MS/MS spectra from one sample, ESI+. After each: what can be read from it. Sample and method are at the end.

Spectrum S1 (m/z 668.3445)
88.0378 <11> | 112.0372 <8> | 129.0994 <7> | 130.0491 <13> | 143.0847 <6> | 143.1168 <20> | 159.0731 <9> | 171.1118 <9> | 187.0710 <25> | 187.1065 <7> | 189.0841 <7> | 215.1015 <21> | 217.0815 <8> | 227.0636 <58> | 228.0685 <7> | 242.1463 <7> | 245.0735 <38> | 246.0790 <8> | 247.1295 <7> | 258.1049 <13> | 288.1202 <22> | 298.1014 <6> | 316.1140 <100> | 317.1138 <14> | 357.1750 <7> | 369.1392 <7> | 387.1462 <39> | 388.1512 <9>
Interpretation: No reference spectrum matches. Formula: undetermined. Low-mass fragments fit 143.0847 C11H11+, 130.0491 C5H8NO3+. Retention time: 3.5 min.

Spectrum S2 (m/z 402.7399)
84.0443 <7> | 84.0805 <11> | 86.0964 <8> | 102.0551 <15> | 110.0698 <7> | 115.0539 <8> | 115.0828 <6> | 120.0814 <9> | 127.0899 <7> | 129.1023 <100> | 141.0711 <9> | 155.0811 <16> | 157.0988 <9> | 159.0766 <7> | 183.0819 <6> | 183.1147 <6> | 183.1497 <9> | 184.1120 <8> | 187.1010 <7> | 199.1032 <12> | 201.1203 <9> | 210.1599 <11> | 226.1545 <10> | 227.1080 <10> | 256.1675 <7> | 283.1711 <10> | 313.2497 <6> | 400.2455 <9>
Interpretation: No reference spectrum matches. Formula: undetermined. Low-mass fragments fit 120.0814 C8H10N+, 115.0539 C9H7+, 102.0551 C4H8NO2+, 86.0964 C5H12N+, 84.0805 C5H10N+, 84.0443 C4H6NO+. Retention time: 3.7 min.

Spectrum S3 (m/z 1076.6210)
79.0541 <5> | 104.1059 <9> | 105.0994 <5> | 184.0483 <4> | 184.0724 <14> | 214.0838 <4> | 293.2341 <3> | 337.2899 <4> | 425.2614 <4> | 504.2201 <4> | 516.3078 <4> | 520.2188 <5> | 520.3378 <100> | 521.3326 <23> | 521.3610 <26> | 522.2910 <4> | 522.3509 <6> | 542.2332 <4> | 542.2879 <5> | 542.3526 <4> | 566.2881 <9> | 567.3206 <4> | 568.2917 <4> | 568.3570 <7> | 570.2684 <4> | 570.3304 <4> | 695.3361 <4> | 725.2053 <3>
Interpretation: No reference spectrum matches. Formula: undetermined. Low-mass fragments fit 104.1059 C5H14NO+, 79.0541 C6H7+. Retention time: 6.5 min.

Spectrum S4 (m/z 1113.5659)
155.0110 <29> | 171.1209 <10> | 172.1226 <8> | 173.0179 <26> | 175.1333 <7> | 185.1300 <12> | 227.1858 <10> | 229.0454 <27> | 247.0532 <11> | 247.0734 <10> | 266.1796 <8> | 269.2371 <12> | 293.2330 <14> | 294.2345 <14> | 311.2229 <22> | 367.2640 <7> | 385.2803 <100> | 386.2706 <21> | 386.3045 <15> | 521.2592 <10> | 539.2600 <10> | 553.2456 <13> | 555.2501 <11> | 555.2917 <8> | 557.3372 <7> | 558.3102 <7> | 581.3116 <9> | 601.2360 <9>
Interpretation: Best ion formula, uncertain: C56H91O18P2+. This ion alone may not settle the call. Retention time: 6.5 min.

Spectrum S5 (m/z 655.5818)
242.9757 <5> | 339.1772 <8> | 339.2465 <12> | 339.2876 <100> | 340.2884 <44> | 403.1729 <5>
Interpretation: Best ion formula, uncertain: C38H80NaO6+. This scan alone may not settle the call. (p = 0.89). Retention time: 8.6 min.

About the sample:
Species: Mus musculus
Mass spectrometer: maXis
Study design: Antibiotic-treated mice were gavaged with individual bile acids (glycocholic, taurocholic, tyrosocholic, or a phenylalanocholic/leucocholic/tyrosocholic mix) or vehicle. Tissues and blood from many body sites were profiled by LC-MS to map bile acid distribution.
This injection: extract: methanol-water (7:3); material: jejunum; treatment: gavage of Tyrosocholic acid; background: antibiotic treated (ampicillin, vancomycin, neomycin, metronidazole); health: healthy; method: C18 reverse phase, ESI positive, maXis Impact HD
Data set: Antibiotic Mice All Tissue
